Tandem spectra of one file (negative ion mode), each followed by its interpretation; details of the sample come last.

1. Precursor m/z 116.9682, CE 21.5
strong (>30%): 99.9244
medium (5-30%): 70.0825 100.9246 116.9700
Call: Likely inorganic or metal-containing ion. The spectrum may be mixed. Elutes at 6.5 min.

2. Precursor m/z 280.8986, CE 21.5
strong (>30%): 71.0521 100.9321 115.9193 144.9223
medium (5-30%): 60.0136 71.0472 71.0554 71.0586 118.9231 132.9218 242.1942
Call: Likely inorganic or metal-containing ion. Elutes at 6.7 min.

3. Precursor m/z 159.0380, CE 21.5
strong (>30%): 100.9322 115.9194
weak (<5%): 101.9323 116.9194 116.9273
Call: Likely inorganic or metal-containing ion. The spectrum may be mixed. Elutes at 6.7 min.

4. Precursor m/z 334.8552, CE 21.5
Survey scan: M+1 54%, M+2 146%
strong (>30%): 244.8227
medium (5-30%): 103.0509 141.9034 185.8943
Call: Likely inorganic or metal-containing ion. Elutes at 6.8 min.

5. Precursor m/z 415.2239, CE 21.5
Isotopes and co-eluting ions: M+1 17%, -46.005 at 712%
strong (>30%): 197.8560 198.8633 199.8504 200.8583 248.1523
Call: Ion formula probably C23H31N2O5-. This ion alone may not settle the call. Some main peaks are unassigned, so the spectrum may be mixed. Elutes at 6.8 min.

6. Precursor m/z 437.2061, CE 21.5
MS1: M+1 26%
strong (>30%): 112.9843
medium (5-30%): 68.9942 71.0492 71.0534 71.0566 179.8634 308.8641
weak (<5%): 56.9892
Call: Ion formula probably C23H30N2NaO5-. This ion alone may not settle the call. Elutes at 6.8 min.

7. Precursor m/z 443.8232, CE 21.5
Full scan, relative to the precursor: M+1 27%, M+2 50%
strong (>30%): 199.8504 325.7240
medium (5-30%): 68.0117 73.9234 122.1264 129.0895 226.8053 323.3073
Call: Likely inorganic or metal-containing ion. Elutes at 7.0 min.

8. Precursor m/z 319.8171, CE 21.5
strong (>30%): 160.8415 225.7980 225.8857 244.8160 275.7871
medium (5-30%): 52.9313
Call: Likely inorganic or metal-containing ion. Elutes at 7.0 min.

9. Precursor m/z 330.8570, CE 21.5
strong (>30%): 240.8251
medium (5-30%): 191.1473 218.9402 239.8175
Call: Likely inorganic or metal-containing ion. Elutes at 7.0 min.

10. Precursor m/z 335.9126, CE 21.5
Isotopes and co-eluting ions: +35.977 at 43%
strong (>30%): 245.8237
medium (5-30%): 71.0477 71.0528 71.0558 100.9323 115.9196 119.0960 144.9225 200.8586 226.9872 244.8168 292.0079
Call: Likely inorganic or metal-containing ion. Elutes at 7.2 min.

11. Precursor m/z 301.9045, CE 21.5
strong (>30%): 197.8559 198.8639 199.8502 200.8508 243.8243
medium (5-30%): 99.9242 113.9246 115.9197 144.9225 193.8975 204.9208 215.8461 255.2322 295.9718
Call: Likely inorganic or metal-containing ion. Elutes at 7.2 min.

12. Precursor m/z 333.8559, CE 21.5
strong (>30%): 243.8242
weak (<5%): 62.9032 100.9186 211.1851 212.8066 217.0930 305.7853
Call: Likely inorganic or metal-containing ion. Elutes at 7.2 min.

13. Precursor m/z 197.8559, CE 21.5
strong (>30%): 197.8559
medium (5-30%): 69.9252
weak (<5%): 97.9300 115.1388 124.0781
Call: Likely inorganic or metal-containing ion. Elutes at 7.3 min.

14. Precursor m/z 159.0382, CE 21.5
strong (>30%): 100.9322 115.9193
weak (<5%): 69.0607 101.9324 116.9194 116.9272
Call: Likely inorganic or metal-containing ion. The spectrum may be mixed. Elutes at 7.5 min.

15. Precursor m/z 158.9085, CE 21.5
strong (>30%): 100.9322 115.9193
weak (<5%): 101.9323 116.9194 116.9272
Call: Likely inorganic or metal-containing ion. The spectrum may be mixed. Elutes at 7.6 min.

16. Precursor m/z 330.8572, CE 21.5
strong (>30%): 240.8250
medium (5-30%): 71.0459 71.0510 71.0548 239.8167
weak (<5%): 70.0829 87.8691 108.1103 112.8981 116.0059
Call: Likely inorganic or metal-containing ion. Elutes at 7.7 min.

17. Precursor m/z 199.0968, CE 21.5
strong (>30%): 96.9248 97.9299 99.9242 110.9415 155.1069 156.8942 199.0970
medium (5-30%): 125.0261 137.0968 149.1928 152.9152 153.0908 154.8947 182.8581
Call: Precursor loses CO2 to 155.1069. Formula: undetermined. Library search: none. The spectrum may be mixed. Elutes at 7.8 min.

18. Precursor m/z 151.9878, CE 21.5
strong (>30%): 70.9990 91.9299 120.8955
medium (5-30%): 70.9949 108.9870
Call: Likely inorganic or metal-containing ion. Elutes at 7.9 min.

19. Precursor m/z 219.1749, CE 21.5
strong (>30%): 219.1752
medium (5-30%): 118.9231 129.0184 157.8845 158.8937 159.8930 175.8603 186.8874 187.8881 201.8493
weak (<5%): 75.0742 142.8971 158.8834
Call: Likely inorganic or metal-containing ion. The spectrum may be mixed. Elutes at 8.0 min.

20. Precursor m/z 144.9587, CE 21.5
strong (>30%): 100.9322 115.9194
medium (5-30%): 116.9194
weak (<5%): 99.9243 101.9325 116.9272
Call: Likely inorganic or metal-containing ion. The spectrum may be mixed. Elutes at 8.2 min.

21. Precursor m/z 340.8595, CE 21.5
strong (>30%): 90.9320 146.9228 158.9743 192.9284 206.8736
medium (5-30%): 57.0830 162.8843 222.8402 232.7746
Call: Likely inorganic or metal-containing ion. The spectrum may be mixed. Elutes at 8.3 min.

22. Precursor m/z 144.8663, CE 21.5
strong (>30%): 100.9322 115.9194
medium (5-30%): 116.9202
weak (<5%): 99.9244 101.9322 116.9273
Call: Likely inorganic or metal-containing ion. The spectrum may be mixed. Elutes at 8.4 min.

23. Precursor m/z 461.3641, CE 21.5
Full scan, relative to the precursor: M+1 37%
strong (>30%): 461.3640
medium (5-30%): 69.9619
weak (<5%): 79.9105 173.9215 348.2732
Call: Ion formula probably C29H49O4-. Elutes at 8.6 min.

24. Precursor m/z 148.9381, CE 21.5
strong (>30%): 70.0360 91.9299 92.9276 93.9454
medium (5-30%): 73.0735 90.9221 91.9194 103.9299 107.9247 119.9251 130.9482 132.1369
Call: Likely inorganic or metal-containing ion. The spectrum may be mixed. Elutes at 8.7 min.

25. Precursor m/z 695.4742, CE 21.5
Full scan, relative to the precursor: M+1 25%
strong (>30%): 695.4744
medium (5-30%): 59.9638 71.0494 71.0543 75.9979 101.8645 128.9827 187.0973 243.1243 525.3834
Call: Ion formula probably C39H67O10-. A better scan would help confirm this. Elutes at 8.8 min.

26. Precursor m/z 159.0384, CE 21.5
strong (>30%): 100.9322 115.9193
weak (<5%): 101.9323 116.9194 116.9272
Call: Likely inorganic or metal-containing ion. The spectrum may be mixed. Elutes at 9.0 min.

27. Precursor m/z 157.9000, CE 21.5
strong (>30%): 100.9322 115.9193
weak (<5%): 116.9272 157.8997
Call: Likely inorganic or metal-containing ion. Elutes at 9.0 min.

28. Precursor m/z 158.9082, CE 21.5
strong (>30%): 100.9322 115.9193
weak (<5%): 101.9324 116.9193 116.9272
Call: Likely inorganic or metal-containing ion. The spectrum may be mixed. Elutes at 9.1 min.

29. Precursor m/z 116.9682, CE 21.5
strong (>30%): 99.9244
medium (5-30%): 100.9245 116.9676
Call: Likely inorganic or metal-containing ion. A better scan would help confirm this. The spectrum may be mixed. Elutes at 9.2 min.

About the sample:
Organism or sample type: Solanum lycopersicum
MS platform: Thermo Q Exactive Plus Orbitrap
Treatment: control (no waterlogging)
Strain: Moneymaker
Material: roots
Method: C30 reversed phase, negative mode
Extract: isopropanol/chloroform/methanol lipid extraction
This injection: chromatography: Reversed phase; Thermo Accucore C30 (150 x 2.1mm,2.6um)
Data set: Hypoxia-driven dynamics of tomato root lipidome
